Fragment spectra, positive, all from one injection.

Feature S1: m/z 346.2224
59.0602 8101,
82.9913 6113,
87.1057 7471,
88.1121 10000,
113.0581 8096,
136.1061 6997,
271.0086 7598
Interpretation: Tentative composition C17H32NO6+. A better scan would help confirm this. Much of the strong signal is not assigned to this ion. Elutes at 16.2 min. Collision energy 30.

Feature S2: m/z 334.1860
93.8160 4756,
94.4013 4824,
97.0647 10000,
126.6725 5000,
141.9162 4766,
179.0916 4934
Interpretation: The ion is C15H28NO7+. A better scan would help confirm this. Much of the strong signal is not assigned to this ion. Elutes at 16.2 min. Collision energy 30.

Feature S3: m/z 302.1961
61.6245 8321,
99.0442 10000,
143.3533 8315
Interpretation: Tentative composition C15H28NO5+. A better scan would help confirm this. Elutes at 16.2 min. Collision energy 30.

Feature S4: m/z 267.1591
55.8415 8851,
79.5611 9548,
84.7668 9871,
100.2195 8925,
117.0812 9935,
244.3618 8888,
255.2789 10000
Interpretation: The ion is C15H23O4+. A better scan would help confirm this. Much of the strong signal is not assigned to this ion. Elutes at 16.2 min. Collision energy 30.

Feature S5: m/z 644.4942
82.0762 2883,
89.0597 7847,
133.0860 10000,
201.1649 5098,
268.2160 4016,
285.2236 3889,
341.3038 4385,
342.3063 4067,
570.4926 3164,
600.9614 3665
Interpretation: Tentative composition C32H70NO11+. Elutes at 16.2 min. Collision energy 30.

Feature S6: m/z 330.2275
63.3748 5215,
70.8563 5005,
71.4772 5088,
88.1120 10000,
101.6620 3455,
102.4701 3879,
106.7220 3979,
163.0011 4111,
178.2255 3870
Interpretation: Tentative composition C17H32NO5+. Much of the strong signal is not assigned to this ion. The spectrum may be mixed. Elutes at 16.2 min. Collision energy 30.

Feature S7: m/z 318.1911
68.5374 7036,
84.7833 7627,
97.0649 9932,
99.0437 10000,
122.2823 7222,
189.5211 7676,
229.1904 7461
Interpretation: The ion is C15H28NO6+. A better scan would help confirm this. Much of the strong signal is not assigned to this ion. Elutes at 16.2 min. Collision energy 30.

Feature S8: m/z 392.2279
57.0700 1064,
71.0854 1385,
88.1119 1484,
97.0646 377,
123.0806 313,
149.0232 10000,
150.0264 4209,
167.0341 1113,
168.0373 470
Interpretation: Tentative composition C18H34NO8+. The call may need more than this one scan. Estimated probability 0.65. The spectrum may be mixed. Elutes at 16.2 min. Collision energy 30.
Peaks:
- 57.0700 C4H9+
- 71.0854 C5H11+
- 149.0232 C8H5O3+
- 167.0341 C8H7O4+

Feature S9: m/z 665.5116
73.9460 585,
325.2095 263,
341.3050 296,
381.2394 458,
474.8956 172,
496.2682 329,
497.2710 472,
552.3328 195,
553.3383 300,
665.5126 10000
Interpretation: The ion is C41H70NaO5+. Elutes at 16.2 min. Collision energy 30.

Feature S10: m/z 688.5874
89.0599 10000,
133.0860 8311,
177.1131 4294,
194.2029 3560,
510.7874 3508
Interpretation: The ion is C43H78NO5+. A better scan would help confirm this. Estimated probability 0.91. Elutes at 16.2 min. Collision energy 30.

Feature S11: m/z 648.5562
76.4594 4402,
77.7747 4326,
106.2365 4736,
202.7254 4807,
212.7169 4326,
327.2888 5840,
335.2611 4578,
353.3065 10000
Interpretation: The ion is C40H74NO5+. Much of the strong signal is not assigned to this ion. Elutes at 16.2 min. Collision energy 30.

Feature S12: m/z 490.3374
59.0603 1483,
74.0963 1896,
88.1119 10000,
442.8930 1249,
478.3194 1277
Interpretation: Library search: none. No formula scored well. Fragments with one fitting formula: 88.1119 C5H14N+, 74.0963 C4H12N+, 59.0603 C2H7N2+. The spectrum may be mixed. Elutes at 16.2 min. Collision energy 30.

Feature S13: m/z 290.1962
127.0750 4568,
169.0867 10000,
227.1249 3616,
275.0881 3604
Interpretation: Tentative composition C14H28NO5+. A better scan would help confirm this. Much of the strong signal is not assigned to this ion. The spectrum may be mixed. Elutes at 16.2 min. Collision energy 30.

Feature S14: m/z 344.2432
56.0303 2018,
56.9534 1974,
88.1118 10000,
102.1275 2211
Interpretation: Tentative composition C18H34NO5+. A better scan would help confirm this. Estimated probability 0.76. The spectrum may be mixed. Elutes at 16.2 min. Collision energy 30.
Peaks:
- 88.1118 C5H14N+
- 102.1275 C6H16N+

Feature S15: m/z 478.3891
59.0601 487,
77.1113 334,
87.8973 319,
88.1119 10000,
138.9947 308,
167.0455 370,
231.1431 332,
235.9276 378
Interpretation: Tentative composition C29H52NO4+. A better scan would help confirm this. Estimated probability 0.90. Elutes at 16.2 min. Collision energy 30.
Peaks:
- 88.1119 C5H14N+

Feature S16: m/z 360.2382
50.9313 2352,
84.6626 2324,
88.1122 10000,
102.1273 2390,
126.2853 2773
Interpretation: Tentative composition C18H34NO6+. A better scan would help confirm this. Estimated probability 0.88. Elutes at 16.2 min. Collision energy 30.
Peaks:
- 88.1122 C5H14N+
- 102.1273 C6H16N+

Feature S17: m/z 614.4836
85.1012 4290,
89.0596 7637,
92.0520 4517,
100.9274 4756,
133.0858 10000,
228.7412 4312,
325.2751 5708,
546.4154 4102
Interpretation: Tentative composition C31H68NO10+. Likely class: Organooxygen compounds. Estimated probability 0.75. Elutes at 16.2 min. Collision energy 30.
Peaks:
- 85.1012 C6H13+
- 89.0596 C4H9O2+
- 133.0858 C6H13O3+
- 325.2751 C23H35N+•

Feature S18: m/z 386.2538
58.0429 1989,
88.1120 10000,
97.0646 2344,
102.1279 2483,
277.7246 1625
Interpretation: Tentative composition C20H36NO6+. Estimated probability 0.65. The spectrum may be mixed. Elutes at 16.2 min. Collision energy 30.
Peaks:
- 88.1120 C5H14N+
- 97.0646 C6H9O+
- 102.1279 C6H16N+

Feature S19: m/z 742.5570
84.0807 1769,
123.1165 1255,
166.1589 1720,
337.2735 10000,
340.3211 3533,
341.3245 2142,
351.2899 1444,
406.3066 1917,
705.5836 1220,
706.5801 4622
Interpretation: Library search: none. No formula scored well. Precursor loses HCl to 706.5801. Fragments with one fitting formula: 166.1589 C11H20N+, 123.1165 C9H15+, 84.0807 C5H10N+. The spectrum may be mixed. Elutes at 16.2 min. Collision energy 30.

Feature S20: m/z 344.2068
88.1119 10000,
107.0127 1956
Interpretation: Tentative composition C17H30NO6+. This ion alone may not settle the call. Estimated probability 0.81. The spectrum may be mixed. Elutes at 16.2 min. Collision energy 30.
Peaks:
- 88.1119 C5H14N+

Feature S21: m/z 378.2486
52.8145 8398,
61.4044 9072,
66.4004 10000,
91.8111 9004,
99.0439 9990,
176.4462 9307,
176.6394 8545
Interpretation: The ion is C18H36NO7+. A better scan would help confirm this. Much of the strong signal is not assigned to this ion. The spectrum may be mixed. Elutes at 16.2 min. Collision energy 30.

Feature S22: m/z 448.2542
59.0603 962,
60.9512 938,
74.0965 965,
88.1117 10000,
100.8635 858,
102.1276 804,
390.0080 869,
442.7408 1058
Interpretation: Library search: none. No formula scored well. Fragments with one fitting formula: 102.1276 C6H16N+, 88.1117 C5H14N+, 74.0965 C4H12N+, 59.0603 C2H7N2+. The spectrum may be mixed. Elutes at 16.2 min. Collision energy 30.

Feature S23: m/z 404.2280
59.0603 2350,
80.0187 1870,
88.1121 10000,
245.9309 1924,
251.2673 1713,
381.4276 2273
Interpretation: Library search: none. No formula scored well. Fragments with one fitting formula: 88.1121 C5H14N+, 59.0603 C2H7N2+. The spectrum may be mixed. Elutes at 16.2 min. Collision energy 30.

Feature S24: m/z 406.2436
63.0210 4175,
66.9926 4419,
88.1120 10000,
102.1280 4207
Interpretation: Tentative composition C19H36NO8+. A better scan would help confirm this. Estimated probability 0.75. Elutes at 16.3 min. Collision energy 30.

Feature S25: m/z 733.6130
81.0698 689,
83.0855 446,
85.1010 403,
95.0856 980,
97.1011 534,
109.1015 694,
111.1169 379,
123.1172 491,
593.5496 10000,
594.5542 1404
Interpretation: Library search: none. No formula scored well. Fragments with one fitting formula: 97.1011 C7H13+, 95.0856 C7H11+, 81.0698 C6H9+. Elutes at 16.3 min. Collision energy 30.

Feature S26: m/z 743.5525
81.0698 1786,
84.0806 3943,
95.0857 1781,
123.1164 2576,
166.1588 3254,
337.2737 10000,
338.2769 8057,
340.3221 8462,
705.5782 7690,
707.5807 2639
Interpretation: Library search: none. No formula scored well. Fragments with one fitting formula: 166.1588 C11H20N+, 123.1164 C9H15+, 95.0857 C7H11+, 84.0806 C5H10N+, 81.0698 C6H9+. The spectrum may be mixed. Elutes at 16.3 min. Collision energy 30.

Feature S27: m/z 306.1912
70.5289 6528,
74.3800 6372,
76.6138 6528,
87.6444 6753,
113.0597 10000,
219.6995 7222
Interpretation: Tentative composition C14H28NO6+. This ion alone may not settle the call. Much of the strong signal is not assigned to this ion. Elutes at 16.3 min. Collision energy 30.

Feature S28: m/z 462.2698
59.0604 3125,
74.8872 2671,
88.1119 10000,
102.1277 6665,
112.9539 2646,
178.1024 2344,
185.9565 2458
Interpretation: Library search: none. No formula scored well. Fragments with one fitting formula: 102.1277 C6H16N+, 88.1119 C5H14N+, 59.0604 C2H7N2+. The spectrum may be mixed. Elutes at 16.3 min. Collision energy 30.

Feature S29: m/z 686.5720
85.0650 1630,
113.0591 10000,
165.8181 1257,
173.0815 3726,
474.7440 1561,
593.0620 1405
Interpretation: Tentative composition C43H76NO5+. The spectrum may be mixed. Elutes at 16.3 min. Collision energy 30.
Peaks:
- 85.0650 C5H9O+
- 113.0591 C6H9O2+
- 173.0815 C8H13O4+

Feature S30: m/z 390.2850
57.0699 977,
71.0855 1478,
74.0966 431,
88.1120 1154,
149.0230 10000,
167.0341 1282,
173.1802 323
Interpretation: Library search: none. No formula scored well. Fragments with one fitting formula: 88.1120 C5H14N+, 71.0855 C5H11+, 57.0699 C4H9+. The spectrum may be mixed. Elutes at 16.3 min. Collision energy 30.

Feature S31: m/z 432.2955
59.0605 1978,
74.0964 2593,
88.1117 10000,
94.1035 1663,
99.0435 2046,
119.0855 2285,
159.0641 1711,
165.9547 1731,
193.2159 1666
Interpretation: Tentative composition C22H42NO7+. A better scan would help confirm this. Estimated probability 0.83. The spectrum may be mixed. Elutes at 16.3 min. Collision energy 30.
Peaks:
- 74.0964 C4H12N+
- 88.1117 C5H14N+
- 99.0435 C5H7O2+
- 119.0855 C9H11+
- 159.0641 C7H11O4+

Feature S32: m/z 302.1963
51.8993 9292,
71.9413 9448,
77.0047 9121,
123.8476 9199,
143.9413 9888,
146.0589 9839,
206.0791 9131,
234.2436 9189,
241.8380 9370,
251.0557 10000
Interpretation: Tentative composition C15H28NO5+. A better scan would help confirm this. Much of the strong signal is not assigned to this ion. Elutes at 16.3 min. Collision energy 30.

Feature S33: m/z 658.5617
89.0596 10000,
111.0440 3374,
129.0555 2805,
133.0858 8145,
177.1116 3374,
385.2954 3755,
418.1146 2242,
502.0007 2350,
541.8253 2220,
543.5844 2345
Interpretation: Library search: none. No formula scored well. Fragments with one fitting formula: 133.0858 C6H13O3+, 111.0440 C6H7O2+, 89.0596 C4H9O2+. Elutes at 16.3 min. Collision energy 30.

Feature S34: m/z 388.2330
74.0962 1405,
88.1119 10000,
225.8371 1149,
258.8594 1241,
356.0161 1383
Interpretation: Tentative composition C19H34NO7+. This ion alone may not settle the call. Estimated probability 0.69. The spectrum may be mixed. Elutes at 16.3 min. Collision energy 30.
Peaks:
- 74.0962 C4H12N+
- 88.1119 C5H14N+

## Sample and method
Source: Caenorhabditis elegans
Acquired on: Thermo Orbitrap ID-X Tribrid
Sample: method: positive mode lipidomics, C18; genotype: osm-8(dr170) mutant; medium: NGM plates with OP50, 51 mM NaCl; material: whole worms (day 1 adults); time: day 1 adult; sample source: C.Elegans tissue
Dataset: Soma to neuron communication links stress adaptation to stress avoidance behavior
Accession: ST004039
